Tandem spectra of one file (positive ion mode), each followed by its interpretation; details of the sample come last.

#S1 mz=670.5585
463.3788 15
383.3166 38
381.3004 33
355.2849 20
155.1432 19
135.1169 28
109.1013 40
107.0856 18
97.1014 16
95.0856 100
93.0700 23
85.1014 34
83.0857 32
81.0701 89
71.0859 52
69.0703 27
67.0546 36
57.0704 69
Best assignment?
Best ion formula, uncertain: C39H76NO7+. It comes off at 6.7 min.
Assigned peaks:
- m/z 57.0704 C4H9+
- m/z 67.0546 C5H7+
- m/z 69.0703 C5H9+
- m/z 71.0859 C5H11+
- m/z 81.0701 C6H9+
- m/z 83.0857 C6H11+
- m/z 85.1014 C6H13+
- m/z 93.0700 C7H9+
- m/z 95.0856 C7H11+
- m/z 97.1014 C7H13+
- m/z 107.0856 C8H11+
- m/z 109.1013 C8H13+
- m/z 135.1169 C10H15+
- m/z 155.1432 C10H19O+
- m/z 355.2849 C21H39O4+
- m/z 381.3004 C23H41O4+
- m/z 383.3166 C23H43O4+

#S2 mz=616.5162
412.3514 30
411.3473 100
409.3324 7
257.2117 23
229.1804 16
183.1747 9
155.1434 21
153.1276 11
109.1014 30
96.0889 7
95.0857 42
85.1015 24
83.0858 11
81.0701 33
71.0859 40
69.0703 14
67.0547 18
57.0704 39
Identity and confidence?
Best ion formula, uncertain: C35H70NO7+. It comes off at 6.7 min.
Assigned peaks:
- m/z 57.0704 C4H9+
- m/z 67.0547 C5H7+
- m/z 69.0703 C5H9+
- m/z 71.0859 C5H11+
- m/z 81.0701 C6H9+
- m/z 83.0858 C6H11+
- m/z 85.1015 C6H13+
- m/z 95.0857 C7H11+
- m/z 109.1014 C8H13+
- m/z 153.1276 C10H17O+
- m/z 155.1434 C10H19O+
- m/z 183.1747 C12H23O+
- m/z 229.1804 C13H25O3+
- m/z 257.2117 C15H29O3+
- m/z 411.3473 C25H47O4+

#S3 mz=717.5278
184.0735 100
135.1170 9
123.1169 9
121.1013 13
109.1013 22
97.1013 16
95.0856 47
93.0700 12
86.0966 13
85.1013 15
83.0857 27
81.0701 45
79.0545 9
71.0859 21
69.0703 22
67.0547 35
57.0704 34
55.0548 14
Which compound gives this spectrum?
Ion formula C39H75NO8P+; adduct and structure open. Class: Glycerophospholipids. What was isolated is the M+1 isotope of that ion. It comes off at 6.6 min.

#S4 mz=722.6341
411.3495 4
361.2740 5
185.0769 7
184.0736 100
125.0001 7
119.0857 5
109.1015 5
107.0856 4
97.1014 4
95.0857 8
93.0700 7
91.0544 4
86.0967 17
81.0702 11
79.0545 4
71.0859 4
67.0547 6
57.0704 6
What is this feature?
Fragments with one fitting formula: 109.1015 C8H13+, 95.0857 C7H11+, 93.0700 C7H9+, 86.0967 C5H12N+, 81.0702 C6H9+, 67.0547 C5H7+, 57.0704 C4H9+. It comes off at 6.1 min.

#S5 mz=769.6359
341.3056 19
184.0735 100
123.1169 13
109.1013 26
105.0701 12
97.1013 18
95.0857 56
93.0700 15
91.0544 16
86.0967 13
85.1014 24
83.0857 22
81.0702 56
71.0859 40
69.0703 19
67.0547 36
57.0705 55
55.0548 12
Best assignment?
Fragments with one fitting formula: 123.1169 C9H15+, 109.1013 C8H13+, 105.0701 C8H9+, 97.1013 C7H13+, 95.0857 C7H11+, 93.0700 C7H9+, 91.0544 C7H7+, 86.0967 C5H12N+, 85.1014 C6H13+, 83.0857 C6H11+, 81.0702 C6H9+, 71.0859 C5H11+, 69.0703 C5H9+, 67.0547 C5H7+, 57.0705 C4H9+, 55.0548 C4H7+. It comes off at 6.5 min.

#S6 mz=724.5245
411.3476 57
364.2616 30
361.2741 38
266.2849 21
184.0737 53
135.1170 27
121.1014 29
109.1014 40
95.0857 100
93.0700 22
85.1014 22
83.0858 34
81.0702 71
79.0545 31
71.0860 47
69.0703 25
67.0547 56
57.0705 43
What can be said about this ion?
Fragments with one fitting formula: 135.1170 C10H15+, 121.1014 C9H13+, 109.1014 C8H13+, 95.0857 C7H11+, 93.0700 C7H9+, 85.1014 C6H13+, 83.0858 C6H11+, 81.0702 C6H9+, 79.0545 C6H7+, 71.0860 C5H11+, 69.0703 C5H9+, 67.0547 C5H7+, 57.0705 C4H9+. It comes off at 6.3 min.

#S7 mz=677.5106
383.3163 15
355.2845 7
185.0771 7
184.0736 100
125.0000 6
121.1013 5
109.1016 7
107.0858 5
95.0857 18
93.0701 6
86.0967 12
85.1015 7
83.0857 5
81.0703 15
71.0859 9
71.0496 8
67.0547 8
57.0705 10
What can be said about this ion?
Fragments with one fitting formula: 121.1013 C9H13+, 109.1016 C8H13+, 107.0858 C8H11+, 95.0857 C7H11+, 93.0701 C7H9+, 86.0967 C5H12N+, 85.1015 C6H13+, 81.0703 C6H9+, 71.0859 C5H11+, 71.0496 C4H7O+, 67.0547 C5H7+, 57.0705 C4H9+. It comes off at 6.1 min.

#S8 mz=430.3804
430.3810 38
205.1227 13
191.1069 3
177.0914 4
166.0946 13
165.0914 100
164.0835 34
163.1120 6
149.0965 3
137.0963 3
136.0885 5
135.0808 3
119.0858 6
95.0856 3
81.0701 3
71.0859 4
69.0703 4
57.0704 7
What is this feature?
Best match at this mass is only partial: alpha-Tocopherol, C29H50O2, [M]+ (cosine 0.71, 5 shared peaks). Fragments with one fitting formula: 163.1120 C11H15O+, 119.0858 C9H11+, 57.0704 C4H9+. It comes off at 5.7 min.

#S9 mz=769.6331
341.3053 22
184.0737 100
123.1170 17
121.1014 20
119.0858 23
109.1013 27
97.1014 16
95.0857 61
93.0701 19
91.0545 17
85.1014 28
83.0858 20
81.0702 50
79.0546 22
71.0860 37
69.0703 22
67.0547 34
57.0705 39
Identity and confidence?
Fragments with one fitting formula: 123.1170 C9H15+, 121.1014 C9H13+, 119.0858 C9H11+, 109.1013 C8H13+, 97.1014 C7H13+, 95.0857 C7H11+, 93.0701 C7H9+, 91.0545 C7H7+, 85.1014 C6H13+, 83.0858 C6H11+, 81.0702 C6H9+, 79.0546 C6H7+, 71.0860 C5H11+, 69.0703 C5H9+, 67.0547 C5H7+, 57.0705 C4H9+. It comes off at 5.8 min.

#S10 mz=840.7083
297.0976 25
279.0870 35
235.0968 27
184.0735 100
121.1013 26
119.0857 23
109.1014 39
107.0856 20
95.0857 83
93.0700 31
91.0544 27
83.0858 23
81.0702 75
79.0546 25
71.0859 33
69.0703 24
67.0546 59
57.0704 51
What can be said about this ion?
Fragments with one fitting formula: 121.1013 C9H13+, 119.0857 C9H11+, 109.1014 C8H13+, 107.0856 C8H11+, 95.0857 C7H11+, 93.0700 C7H9+, 91.0544 C7H7+, 83.0858 C6H11+, 81.0702 C6H9+, 79.0546 C6H7+, 71.0859 C5H11+, 69.0703 C5H9+, 67.0546 C5H7+, 57.0704 C4H9+. It comes off at 6.6 min.

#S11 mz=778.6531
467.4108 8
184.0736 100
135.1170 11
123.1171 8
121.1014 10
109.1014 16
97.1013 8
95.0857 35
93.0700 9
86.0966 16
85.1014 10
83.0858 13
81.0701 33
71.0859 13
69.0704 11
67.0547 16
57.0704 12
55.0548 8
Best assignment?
Fragments with one fitting formula: 135.1170 C10H15+, 123.1171 C9H15+, 121.1014 C9H13+, 109.1014 C8H13+, 97.1013 C7H13+, 95.0857 C7H11+, 93.0700 C7H9+, 86.0966 C5H12N+, 85.1014 C6H13+, 83.0858 C6H11+, 81.0701 C6H9+, 71.0859 C5H11+, 69.0704 C5H9+, 67.0547 C5H7+, 57.0704 C4H9+, 55.0548 C4H7+. It comes off at 6.6 min.

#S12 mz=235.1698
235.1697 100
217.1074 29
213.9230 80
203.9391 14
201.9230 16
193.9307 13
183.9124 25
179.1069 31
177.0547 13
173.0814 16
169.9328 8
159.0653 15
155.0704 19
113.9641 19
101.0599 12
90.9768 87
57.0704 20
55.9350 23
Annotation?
Best ion formula, uncertain: C15H23O2+. The call may need more than this one scan. Much of the strong signal is not assigned to this ion. It comes off at 1.3 min.

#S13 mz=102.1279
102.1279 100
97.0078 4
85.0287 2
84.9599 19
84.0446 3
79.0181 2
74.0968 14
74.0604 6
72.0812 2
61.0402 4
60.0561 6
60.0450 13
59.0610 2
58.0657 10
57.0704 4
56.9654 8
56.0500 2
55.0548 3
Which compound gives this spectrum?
Likely formula C6H15N ([M+H]+, ion C6H16N+). It comes off at 0.8 min.

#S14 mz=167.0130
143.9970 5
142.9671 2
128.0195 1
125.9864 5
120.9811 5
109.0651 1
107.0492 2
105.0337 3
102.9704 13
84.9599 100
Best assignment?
Reads as inorganic or metal-containing ion. It comes off at 0.1 min.

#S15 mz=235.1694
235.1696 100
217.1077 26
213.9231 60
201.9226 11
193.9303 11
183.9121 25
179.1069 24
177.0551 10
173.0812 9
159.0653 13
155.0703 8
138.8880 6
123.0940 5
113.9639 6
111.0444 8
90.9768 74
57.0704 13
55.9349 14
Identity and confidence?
Best ion formula, uncertain: C15H23O2+. The call may need more than this one scan. Much of the strong signal is not assigned to this ion. It comes off at 0.3 min.

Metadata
Acquired on: Q Exactive
Sample: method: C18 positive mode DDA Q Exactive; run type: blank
Title: Maternal Infant Mouse Antibiotics
Keywords: antibiotics, milk
